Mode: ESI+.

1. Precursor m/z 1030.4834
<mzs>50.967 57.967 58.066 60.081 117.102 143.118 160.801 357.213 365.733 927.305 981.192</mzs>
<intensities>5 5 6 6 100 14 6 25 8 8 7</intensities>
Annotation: Low-mass fragments fit 143.118 C7H15N2O+, 117.102 C5H13N2O+, 60.081 C3H10N+, 58.066 C3H8N+. Eluted at 0.9 min.

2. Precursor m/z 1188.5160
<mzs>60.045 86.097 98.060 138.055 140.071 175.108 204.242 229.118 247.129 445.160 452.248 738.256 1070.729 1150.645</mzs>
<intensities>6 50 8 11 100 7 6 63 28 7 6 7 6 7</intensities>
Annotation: Low-mass fragments fit 86.097 C5H12N+, 60.045 C2H6NO+. Commonly read as 86.097 (leucine or isoleucine immonium), though other structures fit. Eluted at 1.1 min.

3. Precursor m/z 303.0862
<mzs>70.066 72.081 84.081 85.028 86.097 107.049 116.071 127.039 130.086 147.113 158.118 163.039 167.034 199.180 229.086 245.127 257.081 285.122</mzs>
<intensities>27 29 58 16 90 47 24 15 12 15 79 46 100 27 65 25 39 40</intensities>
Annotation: Precursor loses CH2O2 to 257.081, C2H2O3 to 229.086. Low-mass fragments fit 147.113 C6H15N2O2+, 116.071 C5H10NO2+, 86.097 C5H12N+, 85.028 C4H5O2+, 84.081 C5H10N+, 72.081 C4H10N+, 70.066 C4H8N+. Commonly read as 86.097 (leucine or isoleucine immonium), 84.081 (lysine or pipecolate immonium), 70.066 (proline immonium), though other structures fit. Eluted at 1.3 min.

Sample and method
Organism or sample type: Mus musculus
MS platform: Q Exactive
Study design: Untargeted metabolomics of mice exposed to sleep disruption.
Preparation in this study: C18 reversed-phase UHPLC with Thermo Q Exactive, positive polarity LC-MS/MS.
Treatment: sleep disruption (group not specified)
Method: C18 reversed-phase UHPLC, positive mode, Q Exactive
Strain: C57BL/6N
Dataset: ONR MouseStudy
Accession: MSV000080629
